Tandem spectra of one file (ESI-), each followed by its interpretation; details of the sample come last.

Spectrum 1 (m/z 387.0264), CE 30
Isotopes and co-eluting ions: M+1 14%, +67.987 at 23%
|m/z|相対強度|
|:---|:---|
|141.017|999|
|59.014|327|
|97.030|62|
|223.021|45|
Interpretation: Likely salt cluster ion: C10H15O10Na4-. Confidence 0.86. Retention 6.5 min.

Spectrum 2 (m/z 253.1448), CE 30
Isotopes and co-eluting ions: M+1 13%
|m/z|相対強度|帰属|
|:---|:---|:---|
|209.155|999|C13H21O2-|
|253.145|58|C14H21O4- (precursor)|
Interpretation: [M-H]- of C14H22O4, probably C=C1C(=O)OC(CCCCCCCC)C1C(=O)O. Confidence 0.81. Retention 6.4 min.
Candidates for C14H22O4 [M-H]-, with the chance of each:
C=C1C(=O)OC(CCCCCCCC)C1C(=O)O, p=0.81
none of these, p=0.19

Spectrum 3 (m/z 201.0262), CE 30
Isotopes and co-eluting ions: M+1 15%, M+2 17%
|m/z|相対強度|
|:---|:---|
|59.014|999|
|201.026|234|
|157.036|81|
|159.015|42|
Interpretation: Candidate ion formulas, none certain: C5H5N4O5- (60% of fragment height). By mass alone: 59.014 C2H3O2-. Retention 6.0 min.

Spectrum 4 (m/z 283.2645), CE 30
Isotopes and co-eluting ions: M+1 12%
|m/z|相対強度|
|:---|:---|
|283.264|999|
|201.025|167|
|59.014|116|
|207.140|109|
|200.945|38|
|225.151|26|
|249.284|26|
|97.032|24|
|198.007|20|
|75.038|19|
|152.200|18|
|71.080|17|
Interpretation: Tentative composition C18H35O2-. Retention 6.4 min.

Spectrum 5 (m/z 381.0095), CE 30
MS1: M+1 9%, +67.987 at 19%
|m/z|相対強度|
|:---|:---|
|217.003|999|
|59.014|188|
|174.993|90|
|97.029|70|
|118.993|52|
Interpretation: Candidate ion formulas, none certain: C9H10N4O11P- (93% of fragment height). Top candidate: [M-H]- of C9H11N4O11P. Under C9H10N4O11P-: assigned ions: 217.003 C6H6N2O5P-, 174.993 C4H4N2O4P-, 97.029 C5H5O2-, 59.014 C2H3O2-. Retention 6.4 min.

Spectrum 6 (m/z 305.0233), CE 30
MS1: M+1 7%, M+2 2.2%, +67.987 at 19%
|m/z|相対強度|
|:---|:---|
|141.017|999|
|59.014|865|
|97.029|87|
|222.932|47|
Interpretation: Likely salt cluster ion: C8H12O8Na3-. Confidence 0.96. Retention 6.2 min.

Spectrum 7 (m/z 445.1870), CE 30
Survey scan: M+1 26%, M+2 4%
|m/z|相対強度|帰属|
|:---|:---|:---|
|59.014|999|C2H3O2-|
Interpretation: Tentative composition C24H29O8-. This scan alone may not settle the call. Confidence 0.86. Retention 6.7 min.

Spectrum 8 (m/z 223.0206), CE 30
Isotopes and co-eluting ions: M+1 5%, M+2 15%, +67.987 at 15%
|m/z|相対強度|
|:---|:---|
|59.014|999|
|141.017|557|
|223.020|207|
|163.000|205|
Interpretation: Likely salt cluster ion: C6H9O6Na2-. Confidence 0.97. Retention 6.1 min.

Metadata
Source: Mus musculus
Acquired on: Thermo Q Exactive Plus Orbitrap
Study design: Mouse N2A cells lacking Piezo1 were transfected with an empty tdTomato vector (mock), TMEM120A or TMEM120B. Lipid profiles were compared to test whether TMEM120A changes cellular lipid content, which could explain its inhibition of PIEZO2 channels.
Preparation in this study: Cell pellets extracted with methyl-tert-butyl ether in HCl/methanol with SPLASH lipid standards; organic phase dried. Reversed-phase C18 LC (Vanquish Horizon), Q Exactive Plus, positive and negative modes, ddMS2.
Time: 48 hours after transfection
Material: Neuro2A cells
Strain: N2A Piezo1 knockout cell line
Method: negative ionization, reversed phase lipidomics
Study: Analysis of lipid profiles of N2A-Pz1-KO cells expressing tdTOMATO-vector (mock), TMEM120A, or TMEM120B
Repository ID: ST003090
